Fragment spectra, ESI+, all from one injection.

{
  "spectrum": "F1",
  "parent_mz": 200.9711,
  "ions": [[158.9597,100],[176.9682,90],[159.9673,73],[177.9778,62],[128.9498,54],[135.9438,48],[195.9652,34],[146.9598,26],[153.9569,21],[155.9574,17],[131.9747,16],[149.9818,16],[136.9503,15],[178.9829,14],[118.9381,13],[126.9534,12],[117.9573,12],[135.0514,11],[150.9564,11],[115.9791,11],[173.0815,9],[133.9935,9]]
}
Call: Likely inorganic or metal-containing ion. Estimated probability 0.80. tR 14.9 min.

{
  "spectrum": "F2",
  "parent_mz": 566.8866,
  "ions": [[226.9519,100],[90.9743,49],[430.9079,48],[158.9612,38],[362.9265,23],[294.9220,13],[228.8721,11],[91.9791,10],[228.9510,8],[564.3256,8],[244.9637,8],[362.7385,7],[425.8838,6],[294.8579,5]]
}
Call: Likely inorganic or metal-containing ion. Estimated probability 0.80. tR 14.6 min.

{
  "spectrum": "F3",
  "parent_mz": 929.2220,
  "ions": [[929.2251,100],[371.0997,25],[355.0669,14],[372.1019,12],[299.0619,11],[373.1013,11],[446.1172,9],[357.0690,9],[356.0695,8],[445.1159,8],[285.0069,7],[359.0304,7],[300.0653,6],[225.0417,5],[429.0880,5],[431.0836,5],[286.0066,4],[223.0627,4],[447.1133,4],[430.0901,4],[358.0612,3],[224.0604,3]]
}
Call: Likely siloxane background ion. A better scan would help confirm this. Estimated probability 0.93. tR 14.1 min.

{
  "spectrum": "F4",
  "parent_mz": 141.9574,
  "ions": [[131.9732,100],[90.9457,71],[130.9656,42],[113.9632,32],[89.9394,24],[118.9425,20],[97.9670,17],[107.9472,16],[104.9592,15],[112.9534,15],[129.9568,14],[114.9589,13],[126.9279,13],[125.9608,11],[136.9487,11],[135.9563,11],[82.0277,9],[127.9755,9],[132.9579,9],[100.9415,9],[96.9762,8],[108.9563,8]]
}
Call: Likely inorganic or metal-containing ion. Estimated probability 0.80. tR 14.9 min.

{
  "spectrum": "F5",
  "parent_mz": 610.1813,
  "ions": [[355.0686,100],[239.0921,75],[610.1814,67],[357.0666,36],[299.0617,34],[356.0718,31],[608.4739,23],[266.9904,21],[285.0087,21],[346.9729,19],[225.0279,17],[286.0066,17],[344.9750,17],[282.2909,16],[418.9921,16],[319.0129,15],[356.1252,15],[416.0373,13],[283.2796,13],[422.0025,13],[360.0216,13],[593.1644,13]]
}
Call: Likely siloxane background ion. A better scan would help confirm this. Estimated probability 0.93. tR 14.3 min.

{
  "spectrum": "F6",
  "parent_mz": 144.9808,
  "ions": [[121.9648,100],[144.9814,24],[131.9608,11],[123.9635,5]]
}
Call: Likely inorganic or metal-containing ion. Estimated probability 0.80. tR 14.2 min.

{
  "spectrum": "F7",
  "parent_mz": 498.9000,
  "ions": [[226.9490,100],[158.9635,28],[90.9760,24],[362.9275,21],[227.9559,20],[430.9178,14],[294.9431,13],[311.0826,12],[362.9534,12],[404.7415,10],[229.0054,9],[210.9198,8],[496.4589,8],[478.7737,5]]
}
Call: Likely inorganic or metal-containing ion. Estimated probability 0.80. tR 14.6 min.

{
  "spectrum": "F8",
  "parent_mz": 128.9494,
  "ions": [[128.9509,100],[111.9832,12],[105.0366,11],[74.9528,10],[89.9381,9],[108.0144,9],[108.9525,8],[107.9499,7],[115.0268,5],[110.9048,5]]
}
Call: Tentative composition C2H3Cl2O2+. A better scan would help confirm this. tR 14.9 min.

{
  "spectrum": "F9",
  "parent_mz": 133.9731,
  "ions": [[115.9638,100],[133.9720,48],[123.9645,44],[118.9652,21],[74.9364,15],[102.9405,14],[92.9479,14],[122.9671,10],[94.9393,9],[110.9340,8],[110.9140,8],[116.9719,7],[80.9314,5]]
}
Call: Likely inorganic or metal-containing ion. Estimated probability 0.80. tR 14.7 min.

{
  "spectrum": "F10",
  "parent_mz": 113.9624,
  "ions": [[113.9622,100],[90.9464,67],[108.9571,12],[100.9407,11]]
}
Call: Likely inorganic or metal-containing ion. A better scan would help confirm this. Estimated probability 0.59. tR 14.9 min.

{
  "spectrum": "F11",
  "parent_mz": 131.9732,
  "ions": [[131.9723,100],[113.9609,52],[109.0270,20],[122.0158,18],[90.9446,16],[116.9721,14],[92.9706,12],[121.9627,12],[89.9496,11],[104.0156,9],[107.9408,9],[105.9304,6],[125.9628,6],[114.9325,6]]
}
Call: Likely iron adduct ion: FeC2H6NO2+. A better scan would help confirm this. Estimated probability 0.95. tR 14.9 min.

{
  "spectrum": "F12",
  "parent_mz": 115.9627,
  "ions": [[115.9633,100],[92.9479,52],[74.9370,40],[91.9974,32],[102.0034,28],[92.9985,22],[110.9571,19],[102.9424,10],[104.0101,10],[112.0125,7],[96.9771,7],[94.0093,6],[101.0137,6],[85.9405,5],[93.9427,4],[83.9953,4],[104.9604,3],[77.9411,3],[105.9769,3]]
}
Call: Likely inorganic or metal-containing ion. A better scan would help confirm this. Estimated probability 0.76. tR 14.7 min.

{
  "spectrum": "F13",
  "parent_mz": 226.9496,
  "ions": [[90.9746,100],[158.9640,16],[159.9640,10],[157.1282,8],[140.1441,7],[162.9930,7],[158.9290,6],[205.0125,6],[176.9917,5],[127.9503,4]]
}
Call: Likely salt cluster ion: C3HO4F3Na3+. A better scan would help confirm this. Estimated probability 0.92. tR 14.6 min.

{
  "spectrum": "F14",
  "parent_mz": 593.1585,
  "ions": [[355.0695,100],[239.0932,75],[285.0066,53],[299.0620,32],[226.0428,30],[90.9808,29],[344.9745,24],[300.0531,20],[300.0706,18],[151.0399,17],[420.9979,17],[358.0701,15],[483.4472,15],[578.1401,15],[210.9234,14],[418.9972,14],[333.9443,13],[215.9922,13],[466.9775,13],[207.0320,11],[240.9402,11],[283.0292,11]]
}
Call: Likely siloxane background ion. A better scan would help confirm this. Estimated probability 0.93. tR 14.3 min.

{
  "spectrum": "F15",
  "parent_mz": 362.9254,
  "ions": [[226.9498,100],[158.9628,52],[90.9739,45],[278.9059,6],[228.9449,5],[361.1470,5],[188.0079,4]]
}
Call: Likely inorganic or metal-containing ion. Estimated probability 0.80. tR 14.6 min.

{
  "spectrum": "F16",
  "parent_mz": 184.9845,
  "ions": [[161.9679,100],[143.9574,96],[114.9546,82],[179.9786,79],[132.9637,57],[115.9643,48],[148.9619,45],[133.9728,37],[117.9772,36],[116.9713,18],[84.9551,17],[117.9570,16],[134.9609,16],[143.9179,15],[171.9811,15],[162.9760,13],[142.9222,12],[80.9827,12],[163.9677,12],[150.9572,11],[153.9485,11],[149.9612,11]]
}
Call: Likely inorganic or metal-containing ion. A better scan would help confirm this. Estimated probability 0.78. tR 14.7 min.

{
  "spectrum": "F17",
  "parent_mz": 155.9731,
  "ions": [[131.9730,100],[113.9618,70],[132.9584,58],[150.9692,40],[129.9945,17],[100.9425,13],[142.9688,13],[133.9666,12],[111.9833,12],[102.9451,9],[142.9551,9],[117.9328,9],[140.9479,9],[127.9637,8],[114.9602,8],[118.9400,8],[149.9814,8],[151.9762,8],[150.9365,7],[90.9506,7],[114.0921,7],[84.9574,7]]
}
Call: Likely inorganic or metal-containing ion. Estimated probability 0.80. tR 14.9 min.

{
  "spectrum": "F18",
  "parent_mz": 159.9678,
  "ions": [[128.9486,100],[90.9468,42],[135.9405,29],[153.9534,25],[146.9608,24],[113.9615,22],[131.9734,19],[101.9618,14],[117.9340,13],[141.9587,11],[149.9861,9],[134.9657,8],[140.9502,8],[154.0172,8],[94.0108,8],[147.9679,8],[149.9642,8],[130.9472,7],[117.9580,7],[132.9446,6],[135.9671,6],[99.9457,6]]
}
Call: Likely inorganic or metal-containing ion. Estimated probability 0.80. tR 14.8 min.

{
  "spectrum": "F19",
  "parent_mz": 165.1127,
  "ions": [[165.1118,100,"C8H13N4+ precursor"],[123.0909,28,"C7H11N2+"],[148.0895,16],[83.0540,8]]
}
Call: C8H13N4+; most likely C8H12N4 as [M+H]+. No structure assigned. Estimated probability 0.83. tR 14.6 min.
Chance of each structure for C8H12N4 [M+H]+: 2-(2-amino-3-methylphenyl)guanidine, Cc1cccc(N=C(N)N)c1N (0.26) | 5,6,7,8-tetrahydroquinazoline-2,4-diamine, Nc1nc(N)c2c(n1)CCCC2 (0.10) | 1-methyl-1-(pyridin-2-ylmethyl)guanidine, CN(Cc1ccccn1)C(=N)N (0.04) | something else (0.60)

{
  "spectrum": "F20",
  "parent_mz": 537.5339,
  "ions": [[282.2784,100,"C18H36NO+"],[537.5366,56,"C34H69N2O2+ precursor"],[283.2762,21],[299.3088,16],[281.2915,10],[300.3089,5],[310.3083,4,"C20H40NO+"]]
}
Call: C34H69N2O2+; most likely C34H68N2O2 as [M+H]+. No structure assigned. A better scan would help confirm this. Estimated probability 0.93. tR 14.2 min.
Chance of each structure for C34H68N2O2 [M+H]+: N-[2-(hexadecanoylamino)ethyl]hexadecanamide, CCCCCCCCCCCCCCCC(=O)NCCNC(=O)CCCCCCCCCCCCCCC (0.45) | something else (0.55)

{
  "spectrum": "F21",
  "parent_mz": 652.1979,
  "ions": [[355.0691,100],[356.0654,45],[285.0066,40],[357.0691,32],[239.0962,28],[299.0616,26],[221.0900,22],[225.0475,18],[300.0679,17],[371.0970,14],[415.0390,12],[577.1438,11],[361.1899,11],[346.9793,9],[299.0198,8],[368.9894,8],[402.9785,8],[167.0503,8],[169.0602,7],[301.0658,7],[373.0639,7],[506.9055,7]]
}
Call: Likely siloxane background ion. A better scan would help confirm this. Estimated probability 0.93. tR 14.3 min.

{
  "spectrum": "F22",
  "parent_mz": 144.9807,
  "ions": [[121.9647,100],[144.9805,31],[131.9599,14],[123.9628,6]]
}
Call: Likely inorganic or metal-containing ion. A better scan would help confirm this. Estimated probability 0.75. tR 14.6 min.

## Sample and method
Organism or sample type: Citrus sinensis
Instrument: maXis 4G
Extract: ethanol
Strain: Valencia orange
Material: leaf
Data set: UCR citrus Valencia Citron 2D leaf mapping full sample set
